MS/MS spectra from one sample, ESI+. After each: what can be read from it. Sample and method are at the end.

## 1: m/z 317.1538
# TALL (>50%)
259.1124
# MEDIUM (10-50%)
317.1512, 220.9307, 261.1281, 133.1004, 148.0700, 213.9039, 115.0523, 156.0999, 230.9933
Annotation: Fragments with one fitting formula: 133.1004 C10H13+. tR 2.2 min.

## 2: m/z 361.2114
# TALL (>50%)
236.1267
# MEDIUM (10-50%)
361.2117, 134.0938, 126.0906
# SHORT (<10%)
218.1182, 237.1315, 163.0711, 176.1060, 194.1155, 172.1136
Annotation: Best ion formula, uncertain: C20H29N2O4+. Estimated probability 0.54. tR 3.8 min.
Peaks: 126.0906 C7H12NO+; 163.0711 C5H11N2O4+; 176.1060 C11H14NO+; 218.1182 C13H16NO2+; 236.1267 C13H18NO3+; 361.2117 C20H29N2O4+ precursor

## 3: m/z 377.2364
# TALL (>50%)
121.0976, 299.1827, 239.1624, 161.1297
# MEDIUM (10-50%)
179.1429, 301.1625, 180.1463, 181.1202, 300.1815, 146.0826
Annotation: Best ion formula, uncertain: C18H34NO7+. What was isolated is the M+1 isotope of that ion. tR 4.6 min.

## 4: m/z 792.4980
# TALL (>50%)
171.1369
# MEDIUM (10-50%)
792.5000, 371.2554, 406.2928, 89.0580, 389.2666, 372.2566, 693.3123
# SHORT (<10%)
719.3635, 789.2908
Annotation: C36H74NO17+; most likely C36H70O17 as [M+NH4]+. No structure assigned. Class: Carboxylic acids and derivatives. A better scan would help confirm this. Estimated probability 0.87. tR 5.1 min.
Peaks: 171.1369 C10H19O2+; 371.2554 C24H35O3+; 389.2666 C24H37O4+; 406.2928 C24H40NO4+; 792.5000 C36H74NO17+ precursor

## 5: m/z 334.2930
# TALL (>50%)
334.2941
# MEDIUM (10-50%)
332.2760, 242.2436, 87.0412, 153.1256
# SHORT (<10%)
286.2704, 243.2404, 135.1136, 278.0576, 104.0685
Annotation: Best ion formula, uncertain: C18H40NO4+. A better scan would help confirm this. tR 5.2 min.

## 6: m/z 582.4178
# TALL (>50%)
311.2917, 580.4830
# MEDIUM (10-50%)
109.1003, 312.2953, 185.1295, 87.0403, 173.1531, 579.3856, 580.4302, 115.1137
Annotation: Fragments with one fitting formula: 109.1003 C8H13+. tR 8.5 min.

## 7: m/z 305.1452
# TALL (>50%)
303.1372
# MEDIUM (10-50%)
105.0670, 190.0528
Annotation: Best ion formula, uncertain: C14H22N2NaO4+. A better scan would help confirm this. tR 10.2 min.

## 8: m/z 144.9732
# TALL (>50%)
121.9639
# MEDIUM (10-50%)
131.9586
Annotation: Likely inorganic or metal-containing ion. Estimated probability 0.80. tR 10.5 min.

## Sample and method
Organism: Homo sapiens
Mass spectrometer: maXis impact HD
Study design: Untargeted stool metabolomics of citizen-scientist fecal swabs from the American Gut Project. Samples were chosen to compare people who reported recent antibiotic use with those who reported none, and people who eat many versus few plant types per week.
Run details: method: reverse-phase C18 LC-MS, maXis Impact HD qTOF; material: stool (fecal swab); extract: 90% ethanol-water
Title: American Gut Phase 1 - Metabolomics
Repository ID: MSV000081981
